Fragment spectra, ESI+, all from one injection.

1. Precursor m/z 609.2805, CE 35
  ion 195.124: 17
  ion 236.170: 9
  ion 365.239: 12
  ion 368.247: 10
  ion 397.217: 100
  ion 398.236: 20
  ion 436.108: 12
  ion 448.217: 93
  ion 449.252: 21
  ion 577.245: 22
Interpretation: [M+H]+ of C33H40N2O9; best candidate, uncertain: Reserpine, COC(=O)C1C2CC3c4[nH]c5cc(OC)ccc5c4CCN3CC2CC(OC(=O)c2cc(OC)c(OC)c(OC)c2)C1OC. Retention 49.5 min.
Ranked candidates for C33H40N2O9 [M+H]+: Reserpine, COC(=O)C1C2CC3c4[nH]c5cc(OC)ccc5c4CCN3CC2CC(OC(=O)c2cc(OC)c(OC)c(OC)c2)C1OC, p=0.56; Methoserpidine, COC(=O)C1C2CC3c4[nH]c5ccc(OC)cc5c4CCN3CC2CC(OC(=O)c2cc(OC)c(OC)c(OC)c2)C1OC, p=0.07; something else, p=0.37
Annotated peaks: 195.124 C8H19O5+

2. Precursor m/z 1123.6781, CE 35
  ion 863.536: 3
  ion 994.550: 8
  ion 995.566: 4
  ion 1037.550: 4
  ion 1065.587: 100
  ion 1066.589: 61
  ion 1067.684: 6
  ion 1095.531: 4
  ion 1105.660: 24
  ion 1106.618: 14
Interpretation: Best ion formula, uncertain: C60H92N8NaO11+. This scan alone may not settle the call. Much of the strong signal is not assigned to this ion. Retention 49.5 min.

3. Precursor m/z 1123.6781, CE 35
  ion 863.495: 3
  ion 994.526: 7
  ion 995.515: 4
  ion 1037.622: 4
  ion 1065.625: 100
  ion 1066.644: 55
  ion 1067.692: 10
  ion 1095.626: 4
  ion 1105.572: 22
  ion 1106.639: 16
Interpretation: C60H92N8NaO11+; most likely C60H92N8O11 as [M+Na]+. No structure assigned. This scan alone may not settle the call. Retention 49.8 min.
Ranked candidates for C60H92N8O11 [M+Na]+: Aureobasidin A, CCC(C)C1NC(=O)C2CCCN2C(=O)C(Cc2ccccc2)N(C)C(=O)C(Cc2ccccc2)NC(=O)C(C(C)C)N(C)C(=O)C(C(C)CC)OC(=O)C(C(C)(C)O)N(C)C(=O)C(CC(C)C)NC(=O)C(C(C)C)N(C)C1=O, p=0.29; something else, p=0.71
Annotated peaks: 994.526 C52H73N7NaO11+; 995.515 C51H72N8NaO11+; 1065.625 C58H86N6NaO11+ loss of C2H6N2; 1066.644 C59H89N5NaO11+ loss of CH3N3

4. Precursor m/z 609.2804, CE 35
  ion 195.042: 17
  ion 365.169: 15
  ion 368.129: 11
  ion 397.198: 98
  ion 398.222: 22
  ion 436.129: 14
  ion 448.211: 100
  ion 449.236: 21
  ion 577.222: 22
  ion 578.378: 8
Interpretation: [M+H]+ of C33H40N2O9; best candidate, uncertain: Reserpine, COC(=O)C1C2CC3c4[nH]c5cc(OC)ccc5c4CCN3CC2CC(OC(=O)c2cc(OC)c(OC)c(OC)c2)C1OC. This scan alone may not settle the call. Retention 49.6 min.
Ranked candidates for C33H40N2O9 [M+H]+: Reserpine, COC(=O)C1C2CC3c4[nH]c5cc(OC)ccc5c4CCN3CC2CC(OC(=O)c2cc(OC)c(OC)c(OC)c2)C1OC, p=0.52; Methoserpidine, COC(=O)C1C2CC3c4[nH]c5ccc(OC)cc5c4CCN3CC2CC(OC(=O)c2cc(OC)c(OC)c(OC)c2)C1OC, p=0.17; something else, p=0.31
Annotated peaks: 365.169 C18H25N2O6+; 448.211 C27H30NO5+

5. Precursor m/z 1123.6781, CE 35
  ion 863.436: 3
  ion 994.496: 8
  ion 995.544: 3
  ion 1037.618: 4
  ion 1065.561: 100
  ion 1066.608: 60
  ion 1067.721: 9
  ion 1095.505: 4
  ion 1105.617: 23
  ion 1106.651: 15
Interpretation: Best ion formula, uncertain: C60H92N8NaO11+. This scan alone may not settle the call. Much of the strong signal is not assigned to this ion. Retention 49.4 min.

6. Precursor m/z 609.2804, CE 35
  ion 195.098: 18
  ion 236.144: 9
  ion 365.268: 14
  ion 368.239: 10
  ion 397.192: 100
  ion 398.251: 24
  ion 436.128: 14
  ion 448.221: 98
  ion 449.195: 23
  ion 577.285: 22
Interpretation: [M+H]+ of C33H40N2O9; best candidate, uncertain: Reserpine, COC(=O)C1C2CC3c4[nH]c5cc(OC)ccc5c4CCN3CC2CC(OC(=O)c2cc(OC)c(OC)c(OC)c2)C1OC. This scan alone may not settle the call. Retention 49.4 min.
Ranked candidates for C33H40N2O9 [M+H]+: Reserpine, COC(=O)C1C2CC3c4[nH]c5cc(OC)ccc5c4CCN3CC2CC(OC(=O)c2cc(OC)c(OC)c(OC)c2)C1OC, p=0.51; Methoserpidine, COC(=O)C1C2CC3c4[nH]c5ccc(OC)cc5c4CCN3CC2CC(OC(=O)c2cc(OC)c(OC)c(OC)c2)C1OC, p=0.12; something else, p=0.37
Annotated peaks: 195.098 C6H15N2O5+; 236.144 C17H18N+; 368.239 C27H30N+

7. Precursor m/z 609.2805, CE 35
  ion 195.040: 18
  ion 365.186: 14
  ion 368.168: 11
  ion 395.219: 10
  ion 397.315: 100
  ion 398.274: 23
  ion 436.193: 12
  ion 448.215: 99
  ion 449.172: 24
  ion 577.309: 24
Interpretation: Best ion formula, uncertain: C33H41N2O9+. This scan alone may not settle the call. Retention 49.5 min.
Annotated peaks: 195.040 C8H7N2O4+; 365.186 C22H25N2O3+; 436.193 C22H30NO8+

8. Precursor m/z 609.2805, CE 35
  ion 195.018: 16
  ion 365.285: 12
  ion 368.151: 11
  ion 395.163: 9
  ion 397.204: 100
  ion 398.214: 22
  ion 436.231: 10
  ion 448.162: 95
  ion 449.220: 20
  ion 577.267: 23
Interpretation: [M+H]+ of C33H40N2O9; best candidate, uncertain: Reserpine, COC(=O)C1C2CC3c4[nH]c5cc(OC)ccc5c4CCN3CC2CC(OC(=O)c2cc(OC)c(OC)c(OC)c2)C1OC. Retention 49.6 min.
Ranked candidates for C33H40N2O9 [M+H]+: Reserpine, COC(=O)C1C2CC3c4[nH]c5cc(OC)ccc5c4CCN3CC2CC(OC(=O)c2cc(OC)c(OC)c(OC)c2)C1OC, p=0.56; Methoserpidine, COC(=O)C1C2CC3c4[nH]c5ccc(OC)cc5c4CCN3CC2CC(OC(=O)c2cc(OC)c(OC)c(OC)c2)C1OC, p=0.22; something else, p=0.22
Annotated peaks: 365.285 C26H37O+; 368.151 C21H22NO5+; 395.163 C22H23N2O5+; 448.162 C22H26NO9+

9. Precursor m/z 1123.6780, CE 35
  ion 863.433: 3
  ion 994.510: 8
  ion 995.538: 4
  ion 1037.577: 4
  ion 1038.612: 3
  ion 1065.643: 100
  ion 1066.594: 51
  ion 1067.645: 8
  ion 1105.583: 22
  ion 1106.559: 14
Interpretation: Best ion formula, uncertain: C60H92N8NaO11+. This scan alone may not settle the call. Retention 49.5 min.

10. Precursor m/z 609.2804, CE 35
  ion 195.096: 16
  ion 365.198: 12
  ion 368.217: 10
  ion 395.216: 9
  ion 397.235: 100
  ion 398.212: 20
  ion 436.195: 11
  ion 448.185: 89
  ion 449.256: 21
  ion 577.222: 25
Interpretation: [M+H]+ of C33H40N2O9; best candidate, uncertain: Reserpine, COC(=O)C1C2CC3c4[nH]c5cc(OC)ccc5c4CCN3CC2CC(OC(=O)c2cc(OC)c(OC)c(OC)c2)C1OC. This scan alone may not settle the call. Retention 49.3 min.
Ranked candidates for C33H40N2O9 [M+H]+: Reserpine, COC(=O)C1C2CC3c4[nH]c5cc(OC)ccc5c4CCN3CC2CC(OC(=O)c2cc(OC)c(OC)c(OC)c2)C1OC, p=0.51; Methoserpidine, COC(=O)C1C2CC3c4[nH]c5ccc(OC)cc5c4CCN3CC2CC(OC(=O)c2cc(OC)c(OC)c(OC)c2)C1OC, p=0.16; something else, p=0.33
Annotated peaks: 195.096 C6H15N2O5+; 365.198 C20H29O6+; 395.216 C20H31N2O6+; 398.212 C27H28NO2+; 436.195 C22H30NO8+

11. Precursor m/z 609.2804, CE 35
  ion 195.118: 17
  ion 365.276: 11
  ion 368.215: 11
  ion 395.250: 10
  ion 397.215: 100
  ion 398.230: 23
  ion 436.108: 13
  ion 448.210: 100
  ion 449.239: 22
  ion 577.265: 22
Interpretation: [M+H]+ of C33H40N2O9; best candidate, uncertain: Reserpine, COC(=O)C1C2CC3c4[nH]c5cc(OC)ccc5c4CCN3CC2CC(OC(=O)c2cc(OC)c(OC)c(OC)c2)C1OC. Retention 49.7 min.
Ranked candidates for C33H40N2O9 [M+H]+: Reserpine, COC(=O)C1C2CC3c4[nH]c5cc(OC)ccc5c4CCN3CC2CC(OC(=O)c2cc(OC)c(OC)c(OC)c2)C1OC, p=0.56; something else, p=0.44
Annotated peaks: 195.118 C15H15+; 395.250 C28H31N2+; 448.210 C27H30NO5+

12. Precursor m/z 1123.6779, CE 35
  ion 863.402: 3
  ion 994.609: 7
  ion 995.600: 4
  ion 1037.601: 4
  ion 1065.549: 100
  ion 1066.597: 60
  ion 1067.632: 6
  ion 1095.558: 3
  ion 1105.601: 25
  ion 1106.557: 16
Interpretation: Best ion formula, uncertain: C60H92N8NaO11+. This scan alone may not settle the call. Much of the strong signal is not assigned to this ion. Retention 49.5 min.

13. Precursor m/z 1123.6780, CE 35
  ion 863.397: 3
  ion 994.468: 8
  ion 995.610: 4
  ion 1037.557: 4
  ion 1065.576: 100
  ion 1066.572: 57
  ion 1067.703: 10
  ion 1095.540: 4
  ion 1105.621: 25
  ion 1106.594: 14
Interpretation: Best ion formula, uncertain: C60H92N8NaO11+. This scan alone may not settle the call. Much of the strong signal is not assigned to this ion. Retention 49.6 min.

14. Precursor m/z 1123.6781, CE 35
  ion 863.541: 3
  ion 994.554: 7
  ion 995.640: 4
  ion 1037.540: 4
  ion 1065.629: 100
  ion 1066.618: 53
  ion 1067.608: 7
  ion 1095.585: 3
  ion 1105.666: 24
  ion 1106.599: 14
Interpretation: [M+Na]+ of C60H92N8O11; a weak lead is Aureobasidin A, CCC(C)C1NC(=O)C2CCCN2C(=O)C(Cc2ccccc2)N(C)C(=O)C(Cc2ccccc2)NC(=O)C(C(C)C)N(C)C(=O)C(C(C)CC)OC(=O)C(C(C)(C)O)N(C)C(=O)C(CC(C)C)NC(=O)C(C(C)C)N(C)C1=O or something close to it. This scan alone may not settle the call. Retention 49.4 min.
Ranked candidates for C60H92N8O11 [M+Na]+: Aureobasidin A, CCC(C)C1NC(=O)C2CCCN2C(=O)C(Cc2ccccc2)N(C)C(=O)C(Cc2ccccc2)NC(=O)C(C(C)C)N(C)C(=O)C(C(C)CC)OC(=O)C(C(C)(C)O)N(C)C(=O)C(CC(C)C)NC(=O)C(C(C)C)N(C)C1=O, p=0.68; something else, p=0.32
Annotated peaks: 1066.618 C57H85N7NaO11+ loss of C3H7N; 1067.608 C56H84N8NaO11+ loss of C4H8; 1105.666 C60H90N8NaO10+ loss of H2O

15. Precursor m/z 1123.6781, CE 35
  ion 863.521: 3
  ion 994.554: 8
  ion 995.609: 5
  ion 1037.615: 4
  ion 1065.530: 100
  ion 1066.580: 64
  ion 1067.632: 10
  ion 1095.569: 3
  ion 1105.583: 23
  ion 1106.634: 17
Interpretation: Best ion formula, uncertain: C60H92N8NaO11+. This scan alone may not settle the call. Much of the strong signal is not assigned to this ion. Retention 49.6 min.

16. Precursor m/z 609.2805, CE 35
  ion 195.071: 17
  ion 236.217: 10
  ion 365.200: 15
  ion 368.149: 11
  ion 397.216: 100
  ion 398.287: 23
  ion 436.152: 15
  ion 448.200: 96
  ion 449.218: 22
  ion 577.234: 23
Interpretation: [M+H]+ of C33H40N2O9; best candidate, uncertain: Reserpine, COC(=O)C1C2CC3c4[nH]c5cc(OC)ccc5c4CCN3CC2CC(OC(=O)c2cc(OC)c(OC)c(OC)c2)C1OC. Retention 49.8 min.
Ranked candidates for C33H40N2O9 [M+H]+: Reserpine, COC(=O)C1C2CC3c4[nH]c5cc(OC)ccc5c4CCN3CC2CC(OC(=O)c2cc(OC)c(OC)c(OC)c2)C1OC, p=0.56; Methoserpidine, COC(=O)C1C2CC3c4[nH]c5ccc(OC)cc5c4CCN3CC2CC(OC(=O)c2cc(OC)c(OC)c(OC)c2)C1OC, p=0.20; COC(=O)C1C2CC3c4[nH]c5cc(CO)ccc5c4CCN3CC2CC(OC(=O)c2cc(OC)c(OC)c(OC)c2)C1OC, p=0.03; something else, p=0.21
Annotated peaks: 365.200 C26H25N2+; 368.149 C21H22NO5+; 398.287 C29H36N+

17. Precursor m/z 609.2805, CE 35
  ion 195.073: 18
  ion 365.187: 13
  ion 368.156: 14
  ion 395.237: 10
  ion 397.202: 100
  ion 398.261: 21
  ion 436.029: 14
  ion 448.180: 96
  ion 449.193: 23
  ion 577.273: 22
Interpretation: [M+H]+ of C33H40N2O9; best candidate, uncertain: Reserpine, COC(=O)C1C2CC3c4[nH]c5cc(OC)ccc5c4CCN3CC2CC(OC(=O)c2cc(OC)c(OC)c(OC)c2)C1OC. This scan alone may not settle the call. Retention 49.6 min.
Ranked candidates for C33H40N2O9 [M+H]+: Reserpine, COC(=O)C1C2CC3c4[nH]c5cc(OC)ccc5c4CCN3CC2CC(OC(=O)c2cc(OC)c(OC)c(OC)c2)C1OC, p=0.52; Methoserpidine, COC(=O)C1C2CC3c4[nH]c5ccc(OC)cc5c4CCN3CC2CC(OC(=O)c2cc(OC)c(OC)c(OC)c2)C1OC, p=0.18; COC(=O)C1=C(OC)C(OC(=O)c2cc(OC)c(OC)c(OC)c2)CC2CN3CCC4c5ccc(OC)cc5NC4C3CC12, p=0.03; something else, p=0.27
Annotated peaks: 397.202 C24H29O5+; 448.180 C26H26NO6+

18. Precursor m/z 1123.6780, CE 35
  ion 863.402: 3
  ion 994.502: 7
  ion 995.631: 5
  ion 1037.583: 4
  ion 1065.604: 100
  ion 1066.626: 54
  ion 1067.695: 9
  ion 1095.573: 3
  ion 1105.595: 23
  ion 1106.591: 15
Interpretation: [M+Na]+ of C60H92N8O11; a weak lead is Aureobasidin A, CCC(C)C1NC(=O)C2CCCN2C(=O)C(Cc2ccccc2)N(C)C(=O)C(Cc2ccccc2)NC(=O)C(C(C)C)N(C)C(=O)C(C(C)CC)OC(=O)C(C(C)(C)O)N(C)C(=O)C(CC(C)C)NC(=O)C(C(C)C)N(C)C1=O or something close to it. This scan alone may not settle the call. Retention 49.4 min.
Ranked candidates for C60H92N8O11 [M+Na]+: Aureobasidin A, CCC(C)C1NC(=O)C2CCCN2C(=O)C(Cc2ccccc2)N(C)C(=O)C(Cc2ccccc2)NC(=O)C(C(C)C)N(C)C(=O)C(C(C)CC)OC(=O)C(C(C)(C)O)N(C)C(=O)C(CC(C)C)NC(=O)C(C(C)C)N(C)C1=O, p=0.14; something else, p=0.86
Annotated peaks: 1065.604 C56H82N8NaO11+ loss of C4H10; 1066.626 C57H85N7NaO11+ loss of C3H7N

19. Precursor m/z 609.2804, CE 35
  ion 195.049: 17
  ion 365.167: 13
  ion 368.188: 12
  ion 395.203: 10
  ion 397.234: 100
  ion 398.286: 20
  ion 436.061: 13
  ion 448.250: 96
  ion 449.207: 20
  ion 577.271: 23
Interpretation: [M+H]+ of C33H40N2O9; best candidate, uncertain: Reserpine, COC(=O)C1C2CC3c4[nH]c5cc(OC)ccc5c4CCN3CC2CC(OC(=O)c2cc(OC)c(OC)c(OC)c2)C1OC. This scan alone may not settle the call. Retention 49.6 min.
Ranked candidates for C33H40N2O9 [M+H]+: Reserpine, COC(=O)C1C2CC3c4[nH]c5cc(OC)ccc5c4CCN3CC2CC(OC(=O)c2cc(OC)c(OC)c(OC)c2)C1OC, p=0.52; Methoserpidine, COC(=O)C1C2CC3c4[nH]c5ccc(OC)cc5c4CCN3CC2CC(OC(=O)c2cc(OC)c(OC)c(OC)c2)C1OC, p=0.17; something else, p=0.31
Annotated peaks: 195.049 C6H11O7+; 368.188 C22H26NO4+; 398.286 C29H36N+

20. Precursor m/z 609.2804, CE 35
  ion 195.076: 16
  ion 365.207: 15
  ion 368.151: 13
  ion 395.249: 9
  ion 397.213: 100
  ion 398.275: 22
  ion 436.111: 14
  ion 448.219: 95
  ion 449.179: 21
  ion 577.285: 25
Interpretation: [M+H]+ of C33H40N2O9; best candidate, uncertain: Reserpine, COC(=O)C1C2CC3c4[nH]c5cc(OC)ccc5c4CCN3CC2CC(OC(=O)c2cc(OC)c(OC)c(OC)c2)C1OC. Retention 49.4 min.
Ranked candidates for C33H40N2O9 [M+H]+: Reserpine, COC(=O)C1C2CC3c4[nH]c5cc(OC)ccc5c4CCN3CC2CC(OC(=O)c2cc(OC)c(OC)c(OC)c2)C1OC, p=0.56; Methoserpidine, COC(=O)C1C2CC3c4[nH]c5ccc(OC)cc5c4CCN3CC2CC(OC(=O)c2cc(OC)c(OC)c(OC)c2)C1OC, p=0.16; something else, p=0.28
Annotated peaks: 195.076 C9H11N2O3+; 365.207 C19H29N2O5+; 368.151 C21H22NO5+; 395.249 C28H31N2+

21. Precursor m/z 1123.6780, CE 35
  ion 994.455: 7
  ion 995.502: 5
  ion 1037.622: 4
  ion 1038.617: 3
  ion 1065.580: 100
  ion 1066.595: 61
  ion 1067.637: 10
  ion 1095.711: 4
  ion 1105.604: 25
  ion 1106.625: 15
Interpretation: Best ion formula, uncertain: C60H92N8NaO11+. This scan alone may not settle the call. Much of the strong signal is not assigned to this ion. Retention 49.7 min.

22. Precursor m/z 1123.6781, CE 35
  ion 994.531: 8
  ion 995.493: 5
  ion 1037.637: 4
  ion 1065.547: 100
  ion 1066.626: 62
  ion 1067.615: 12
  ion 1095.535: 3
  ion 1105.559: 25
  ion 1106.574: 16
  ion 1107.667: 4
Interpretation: Best ion formula, uncertain: C60H92N8NaO11+. This scan alone may not settle the call. Much of the strong signal is not assigned to this ion. Retention 49.7 min.

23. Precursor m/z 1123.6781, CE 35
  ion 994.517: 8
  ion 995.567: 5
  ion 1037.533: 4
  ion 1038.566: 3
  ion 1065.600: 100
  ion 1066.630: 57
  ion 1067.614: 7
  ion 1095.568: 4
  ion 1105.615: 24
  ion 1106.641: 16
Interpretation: C60H92N8NaO11+; most likely C60H92N8O11 as [M+Na]+. No structure assigned. This scan alone may not settle the call. Retention 49.7 min.
Ranked candidates for C60H92N8O11 [M+Na]+: Aureobasidin A, CCC(C)C1NC(=O)C2CCCN2C(=O)C(Cc2ccccc2)N(C)C(=O)C(Cc2ccccc2)NC(=O)C(C(C)C)N(C)C(=O)C(C(C)CC)OC(=O)C(C(C)(C)O)N(C)C(=O)C(CC(C)C)NC(=O)C(C(C)C)N(C)C1=O, p=0.29; something else, p=0.71
Annotated peaks: 1065.600 C56H82N8NaO11+ loss of C4H10; 1067.614 C56H84N8NaO11+ loss of C4H8

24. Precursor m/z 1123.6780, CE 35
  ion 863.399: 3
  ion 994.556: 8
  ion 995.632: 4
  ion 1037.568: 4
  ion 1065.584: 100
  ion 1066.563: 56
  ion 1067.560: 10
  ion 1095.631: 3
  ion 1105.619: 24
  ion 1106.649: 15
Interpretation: Best ion formula, uncertain: C60H92N8NaO11+. This scan alone may not settle the call. Much of the strong signal is not assigned to this ion. Retention 49.5 min.

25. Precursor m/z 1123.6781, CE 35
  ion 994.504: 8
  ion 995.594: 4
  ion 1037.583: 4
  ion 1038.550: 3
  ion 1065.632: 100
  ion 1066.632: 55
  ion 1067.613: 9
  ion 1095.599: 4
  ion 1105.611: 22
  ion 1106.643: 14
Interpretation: [M+Na]+ of C60H92N8O11; probably Aureobasidin A, CCC(C)C1NC(=O)C2CCCN2C(=O)C(Cc2ccccc2)N(C)C(=O)C(Cc2ccccc2)NC(=O)C(C(C)C)N(C)C(=O)C(C(C)CC)OC(=O)C(C(C)(C)O)N(C)C(=O)C(CC(C)C)NC(=O)C(C(C)C)N(C)C1=O or a near isomer. Retention 49.4 min.
Ranked candidates for C60H92N8O11 [M+Na]+: Aureobasidin A, CCC(C)C1NC(=O)C2CCCN2C(=O)C(Cc2ccccc2)N(C)C(=O)C(Cc2ccccc2)NC(=O)C(C(C)C)N(C)C(=O)C(C(C)CC)OC(=O)C(C(C)(C)O)N(C)C(=O)C(CC(C)C)NC(=O)C(C(C)C)N(C)C1=O, p=0.11; something else, p=0.89
Annotated peaks: 1067.613 C56H84N8NaO11+ loss of C4H8; 1106.643 C60H89N7NaO11+ loss of NH3

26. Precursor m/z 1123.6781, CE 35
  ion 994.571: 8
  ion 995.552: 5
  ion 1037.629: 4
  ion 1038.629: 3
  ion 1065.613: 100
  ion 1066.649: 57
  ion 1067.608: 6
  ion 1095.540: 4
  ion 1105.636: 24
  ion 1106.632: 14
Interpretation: C60H92N8NaO11+; most likely C60H92N8O11 as [M+Na]+. No structure assigned. This scan alone may not settle the call. Retention 49.6 min.
Ranked candidates for C60H92N8O11 [M+Na]+: Aureobasidin A, CCC(C)C1NC(=O)C2CCCN2C(=O)C(Cc2ccccc2)N(C)C(=O)C(Cc2ccccc2)NC(=O)C(C(C)C)N(C)C(=O)C(C(C)CC)OC(=O)C(C(C)(C)O)N(C)C(=O)C(CC(C)C)NC(=O)C(C(C)C)N(C)C1=O, p=0.29; something else, p=0.71
Annotated peaks: 1067.608 C56H84N8NaO11+ loss of C4H8

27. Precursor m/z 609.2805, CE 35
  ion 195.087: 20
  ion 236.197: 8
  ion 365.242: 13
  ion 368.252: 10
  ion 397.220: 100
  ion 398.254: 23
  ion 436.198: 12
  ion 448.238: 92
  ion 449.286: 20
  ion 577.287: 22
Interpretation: Best ion formula, uncertain: C33H41N2O9+. Retention 49.5 min.

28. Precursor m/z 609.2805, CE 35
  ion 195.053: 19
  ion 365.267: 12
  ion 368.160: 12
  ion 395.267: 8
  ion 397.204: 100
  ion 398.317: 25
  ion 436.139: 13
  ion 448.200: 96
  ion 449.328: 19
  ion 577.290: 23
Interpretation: [M+H]+ of C33H40N2O9; best candidate, uncertain: Reserpine, COC(=O)C1C2CC3c4[nH]c5cc(OC)ccc5c4CCN3CC2CC(OC(=O)c2cc(OC)c(OC)c(OC)c2)C1OC. This scan alone may not settle the call. Retention 49.7 min.
Ranked candidates for C33H40N2O9 [M+H]+: Reserpine, COC(=O)C1C2CC3c4[nH]c5cc(OC)ccc5c4CCN3CC2CC(OC(=O)c2cc(OC)c(OC)c(OC)c2)C1OC, p=0.51; Methoserpidine, COC(=O)C1C2CC3c4[nH]c5ccc(OC)cc5c4CCN3CC2CC(OC(=O)c2cc(OC)c(OC)c(OC)c2)C1OC, p=0.21; something else, p=0.28
Annotated peaks: 195.053 C12H7N2O+; 395.267 C25H35N2O2+; 436.139 C24H22NO7+

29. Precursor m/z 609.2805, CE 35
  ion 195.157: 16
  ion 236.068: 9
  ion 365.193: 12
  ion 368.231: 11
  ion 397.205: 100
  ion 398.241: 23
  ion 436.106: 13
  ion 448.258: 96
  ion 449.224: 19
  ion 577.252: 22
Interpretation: [M+H]+ of C33H40N2O9; best candidate, uncertain: Reserpine, COC(=O)C1C2CC3c4[nH]c5cc(OC)ccc5c4CCN3CC2CC(OC(=O)c2cc(OC)c(OC)c(OC)c2)C1OC. Class: Corynanthean-type alkaloids. Retention 49.8 min.
Ranked candidates for C33H40N2O9 [M+H]+: Reserpine, COC(=O)C1C2CC3c4[nH]c5cc(OC)ccc5c4CCN3CC2CC(OC(=O)c2cc(OC)c(OC)c(OC)c2)C1OC, p=0.56; Methoserpidine, COC(=O)C1C2CC3c4[nH]c5ccc(OC)cc5c4CCN3CC2CC(OC(=O)c2cc(OC)c(OC)c(OC)c2)C1OC, p=0.13; something else, p=0.31
Annotated peaks: 436.106 C23H18NO8+; 577.252 C32H37N2O8+ loss of CH4O

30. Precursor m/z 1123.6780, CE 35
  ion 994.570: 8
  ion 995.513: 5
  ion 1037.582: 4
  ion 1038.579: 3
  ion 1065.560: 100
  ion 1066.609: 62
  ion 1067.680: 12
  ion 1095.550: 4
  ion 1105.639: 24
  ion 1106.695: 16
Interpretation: Best ion formula, uncertain: C60H92N8NaO11+. This scan alone may not settle the call. Much of the strong signal is not assigned to this ion. Retention 49.7 min.

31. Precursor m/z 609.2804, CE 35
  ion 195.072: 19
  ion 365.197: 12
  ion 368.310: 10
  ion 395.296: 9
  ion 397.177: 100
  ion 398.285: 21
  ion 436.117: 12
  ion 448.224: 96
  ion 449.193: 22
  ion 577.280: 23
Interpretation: [M+H]+ of C33H40N2O9; best candidate, uncertain: Reserpine, COC(=O)C1C2CC3c4[nH]c5cc(OC)ccc5c4CCN3CC2CC(OC(=O)c2cc(OC)c(OC)c(OC)c2)C1OC. This scan alone may not settle the call. Retention 49.7 min.
Ranked candidates for C33H40N2O9 [M+H]+: Reserpine, COC(=O)C1C2CC3c4[nH]c5cc(OC)ccc5c4CCN3CC2CC(OC(=O)c2cc(OC)c(OC)c(OC)c2)C1OC, p=0.52; Methoserpidine, COC(=O)C1C2CC3c4[nH]c5ccc(OC)cc5c4CCN3CC2CC(OC(=O)c2cc(OC)c(OC)c(OC)c2)C1OC, p=0.17; something else, p=0.31
Annotated peaks: 365.197 C20H29O6+; 398.285 C29H36N+

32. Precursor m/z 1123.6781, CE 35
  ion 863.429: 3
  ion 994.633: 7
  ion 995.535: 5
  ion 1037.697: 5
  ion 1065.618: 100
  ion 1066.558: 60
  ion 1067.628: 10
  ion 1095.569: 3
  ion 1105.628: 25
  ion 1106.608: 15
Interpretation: Best ion formula, uncertain: C60H92N8NaO11+. This scan alone may not settle the call. Much of the strong signal is not assigned to this ion. Retention 49.3 min.

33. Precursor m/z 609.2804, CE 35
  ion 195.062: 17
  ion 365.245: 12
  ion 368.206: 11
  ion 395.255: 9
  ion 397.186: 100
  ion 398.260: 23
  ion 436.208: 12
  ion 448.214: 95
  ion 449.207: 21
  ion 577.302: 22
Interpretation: [M+H]+ of C33H40N2O9; best candidate, uncertain: Reserpine, COC(=O)C1C2CC3c4[nH]c5cc(OC)ccc5c4CCN3CC2CC(OC(=O)c2cc(OC)c(OC)c(OC)c2)C1OC. This scan alone may not settle the call. Retention 49.5 min.
Ranked candidates for C33H40N2O9 [M+H]+: Reserpine, COC(=O)C1C2CC3c4[nH]c5cc(OC)ccc5c4CCN3CC2CC(OC(=O)c2cc(OC)c(OC)c(OC)c2)C1OC, p=0.52; Methoserpidine, COC(=O)C1C2CC3c4[nH]c5ccc(OC)cc5c4CCN3CC2CC(OC(=O)c2cc(OC)c(OC)c(OC)c2)C1OC, p=0.11; something else, p=0.37
Annotated peaks: 195.062 C5H11N2O6+; 368.206 C19H30NO6+; 397.186 C20H29O8+; 448.214 C27H30NO5+

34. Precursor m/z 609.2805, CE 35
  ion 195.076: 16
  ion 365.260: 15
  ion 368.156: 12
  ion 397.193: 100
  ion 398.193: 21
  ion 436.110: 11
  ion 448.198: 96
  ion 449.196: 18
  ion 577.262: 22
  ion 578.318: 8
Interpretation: [M+H]+ of C33H40N2O9; best candidate, uncertain: Reserpine, COC(=O)C1C2CC3c4[nH]c5cc(OC)ccc5c4CCN3CC2CC(OC(=O)c2cc(OC)c(OC)c(OC)c2)C1OC. This scan alone may not settle the call. Retention 49.4 min.
Ranked candidates for C33H40N2O9 [M+H]+: Reserpine, COC(=O)C1C2CC3c4[nH]c5cc(OC)ccc5c4CCN3CC2CC(OC(=O)c2cc(OC)c(OC)c(OC)c2)C1OC, p=0.51; Methoserpidine, COC(=O)C1C2CC3c4[nH]c5ccc(OC)cc5c4CCN3CC2CC(OC(=O)c2cc(OC)c(OC)c(OC)c2)C1OC, p=0.10; something else, p=0.39
Annotated peaks: 195.076 C9H11N2O3+; 365.260 C24H33N2O+; 448.198 C23H30NO8+

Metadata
Source given for the study: Cucurbita maxima
Acquired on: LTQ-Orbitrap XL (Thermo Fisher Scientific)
This injection: tissue: fruit; organism: Cucurbita maxima; treatment: boiled; isolate: KDRI2022_SE67_CM0001
Title: LC-MS analysis of boiled squash
